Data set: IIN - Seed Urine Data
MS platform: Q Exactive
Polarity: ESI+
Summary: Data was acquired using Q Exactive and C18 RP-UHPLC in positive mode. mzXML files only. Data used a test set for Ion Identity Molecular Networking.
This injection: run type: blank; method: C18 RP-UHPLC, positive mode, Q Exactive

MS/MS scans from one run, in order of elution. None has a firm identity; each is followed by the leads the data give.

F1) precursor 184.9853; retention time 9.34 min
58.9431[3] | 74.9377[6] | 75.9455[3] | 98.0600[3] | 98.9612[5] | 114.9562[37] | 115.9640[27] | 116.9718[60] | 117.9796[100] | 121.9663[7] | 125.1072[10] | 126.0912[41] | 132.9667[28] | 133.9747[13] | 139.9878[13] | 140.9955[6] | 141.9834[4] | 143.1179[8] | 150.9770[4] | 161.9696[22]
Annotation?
Likely inorganic or metal-containing ion.

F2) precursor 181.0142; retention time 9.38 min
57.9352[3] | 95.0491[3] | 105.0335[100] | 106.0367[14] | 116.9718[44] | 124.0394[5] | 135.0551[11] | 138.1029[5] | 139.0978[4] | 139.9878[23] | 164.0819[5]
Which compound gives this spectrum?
Likely inorganic or metal-containing ion.

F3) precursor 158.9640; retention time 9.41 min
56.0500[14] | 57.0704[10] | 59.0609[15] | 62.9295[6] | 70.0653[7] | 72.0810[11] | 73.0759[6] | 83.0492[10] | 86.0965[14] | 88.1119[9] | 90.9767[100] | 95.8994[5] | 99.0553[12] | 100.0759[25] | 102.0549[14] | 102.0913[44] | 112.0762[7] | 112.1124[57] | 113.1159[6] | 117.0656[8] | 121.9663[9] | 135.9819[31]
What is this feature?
Likely inorganic or metal-containing ion. A better scan would help confirm this.

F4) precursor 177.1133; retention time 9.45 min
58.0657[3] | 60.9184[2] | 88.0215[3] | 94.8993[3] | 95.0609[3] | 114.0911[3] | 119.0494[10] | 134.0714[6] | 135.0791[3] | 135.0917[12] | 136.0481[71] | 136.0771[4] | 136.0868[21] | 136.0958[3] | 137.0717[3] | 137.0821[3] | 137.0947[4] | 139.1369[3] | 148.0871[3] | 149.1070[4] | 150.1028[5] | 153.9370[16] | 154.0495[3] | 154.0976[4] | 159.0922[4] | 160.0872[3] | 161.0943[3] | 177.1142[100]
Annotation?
Best ion formula, uncertain: C9H13N4+. This spectrum alone may not be enough to confirm it.

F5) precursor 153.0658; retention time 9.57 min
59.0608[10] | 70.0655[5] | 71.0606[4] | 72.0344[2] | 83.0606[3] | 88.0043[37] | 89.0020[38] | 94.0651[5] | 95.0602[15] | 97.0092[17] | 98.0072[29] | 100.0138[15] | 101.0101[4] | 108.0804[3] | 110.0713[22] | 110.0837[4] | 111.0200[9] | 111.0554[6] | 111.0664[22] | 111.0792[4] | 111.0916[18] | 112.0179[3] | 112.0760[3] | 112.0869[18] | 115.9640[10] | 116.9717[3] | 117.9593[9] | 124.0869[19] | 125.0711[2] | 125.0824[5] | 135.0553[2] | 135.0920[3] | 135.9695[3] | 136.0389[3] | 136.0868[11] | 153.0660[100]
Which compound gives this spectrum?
C7H9N2O2+; most likely C7H8N2O2 as [M+H]+. No structure assigned.

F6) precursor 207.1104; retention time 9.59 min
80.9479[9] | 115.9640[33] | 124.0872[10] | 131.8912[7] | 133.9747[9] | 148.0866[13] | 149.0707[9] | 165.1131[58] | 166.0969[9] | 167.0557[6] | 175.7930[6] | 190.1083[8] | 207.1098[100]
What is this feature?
Tentatively N-[3-(2-oxopyrrolidin-1-yl)propyl]acetamide, CC(=O)NCCCN1CCCC1=O (C9H16N2O2, [M+Na]+). This ion alone may not settle the call.

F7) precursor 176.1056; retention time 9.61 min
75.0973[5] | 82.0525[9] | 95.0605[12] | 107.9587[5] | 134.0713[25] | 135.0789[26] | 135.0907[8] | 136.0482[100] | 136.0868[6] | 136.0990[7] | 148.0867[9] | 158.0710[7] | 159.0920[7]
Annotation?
Small ions: 148.0867 C8H10N3+, 136.0868 C7H10N3+, 134.0713 C7H8N3+.

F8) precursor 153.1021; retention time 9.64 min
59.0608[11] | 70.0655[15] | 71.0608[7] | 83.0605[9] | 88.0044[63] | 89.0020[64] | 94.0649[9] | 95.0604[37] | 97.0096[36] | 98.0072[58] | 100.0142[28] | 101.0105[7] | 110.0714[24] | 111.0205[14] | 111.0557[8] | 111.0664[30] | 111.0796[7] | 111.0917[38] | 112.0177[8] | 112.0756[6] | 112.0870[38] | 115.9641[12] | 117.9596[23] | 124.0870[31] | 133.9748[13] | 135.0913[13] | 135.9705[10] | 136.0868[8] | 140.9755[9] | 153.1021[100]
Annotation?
Precursor loses H2O to 135.0913, C2H2O to 111.0917, C3H6 to 111.0557. Small ions: 135.0913 C8H11N2+, 124.0870 C6H10N3+, 112.0870 C5H10N3+, 112.0756 C6H10NO+, 111.0917 C6H11N2+, 111.0664 C4H7N4+, 111.0557 C5H7N2O+, 110.0714 C5H8N3+, 95.0604 C5H7N2+, 94.0649 C6H8N+, 83.0605 C4H7N2+, 71.0608 C3H7N2+, 70.0655 C4H8N+, 59.0608 C2H7N2+.

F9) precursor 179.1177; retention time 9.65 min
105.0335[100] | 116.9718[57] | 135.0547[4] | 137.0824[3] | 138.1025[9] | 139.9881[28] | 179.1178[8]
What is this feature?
Best ion formula, uncertain: C10H15N2O+. Class: Benzene and substituted derivatives.
Peaks:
179.1178 = C10H15N2O+ (precursor)
105.0335 = C7H5O+ (loss of C3H10N2)

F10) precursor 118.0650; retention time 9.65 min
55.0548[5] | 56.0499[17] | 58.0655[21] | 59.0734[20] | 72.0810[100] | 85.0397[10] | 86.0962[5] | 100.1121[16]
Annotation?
Ion formula C8H8N+; adduct and structure open. A better scan would help confirm this.

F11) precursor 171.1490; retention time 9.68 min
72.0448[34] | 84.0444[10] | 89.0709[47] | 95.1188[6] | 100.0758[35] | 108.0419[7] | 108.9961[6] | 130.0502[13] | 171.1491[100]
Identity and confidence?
Tentatively 3-Cyclohexyl-1,1-dimethylurea, CN(C)C(=O)NC1CCCCC1 or a related isomer (C9H18N2O, [M+H]+).
Possible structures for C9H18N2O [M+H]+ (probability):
3-Cyclohexyl-1,1-dimethylurea, CN(C)C(=O)NC1CCCCC1 (0.43)
something else (0.57)
Peaks:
171.1491 = C9H19N2O+ (precursor)
100.0758 = C5H10NO+ (loss of C4H9N)
89.0709 = C3H9N2O+ (loss of C6H10)
84.0444 = C4H6NO+ (loss of C5H13N)
72.0448 = C3H6NO+ (loss of C6H13N)

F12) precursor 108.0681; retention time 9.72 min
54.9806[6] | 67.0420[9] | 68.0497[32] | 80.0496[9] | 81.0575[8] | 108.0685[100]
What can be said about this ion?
Precursor loses HCN to 81.0575. Small ions: 80.0496 C5H6N+, 68.0497 C4H6N+.

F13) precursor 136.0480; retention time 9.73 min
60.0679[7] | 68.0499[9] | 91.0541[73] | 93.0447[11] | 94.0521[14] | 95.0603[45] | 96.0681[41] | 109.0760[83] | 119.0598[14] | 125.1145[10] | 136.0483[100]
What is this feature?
Small ions: 68.0499 C4H6N+.

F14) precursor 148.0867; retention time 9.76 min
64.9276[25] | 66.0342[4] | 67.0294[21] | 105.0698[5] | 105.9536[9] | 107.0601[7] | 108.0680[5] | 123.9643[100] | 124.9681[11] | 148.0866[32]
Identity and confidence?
Best ion formula, uncertain: C8H10N3+. Much of the strong signal is not assigned to this ion.

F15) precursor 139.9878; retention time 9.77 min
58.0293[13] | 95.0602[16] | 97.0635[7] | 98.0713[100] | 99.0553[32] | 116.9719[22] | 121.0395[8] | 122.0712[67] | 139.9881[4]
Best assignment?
No annotation.

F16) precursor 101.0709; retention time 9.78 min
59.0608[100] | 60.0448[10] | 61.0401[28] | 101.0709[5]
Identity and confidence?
C4H9N2O+; most likely C4H8N2O as [M+H]+. No structure assigned. Class: Carboxylic acids and derivatives.
Possible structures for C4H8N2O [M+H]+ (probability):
N-(1-aminoethylidene)acetamide, CC(=O)N=C(C)N (0.10)
N-(methyliminomethyl)acetamide, CN=CNC(C)=O (0.05)
something else (0.85)
Peaks:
101.0709 = C4H9N2O+ (precursor)
60.0448 = C2H6NO+ (loss of C2H3N)
59.0608 = C2H7N2+ (loss of C2H2O)
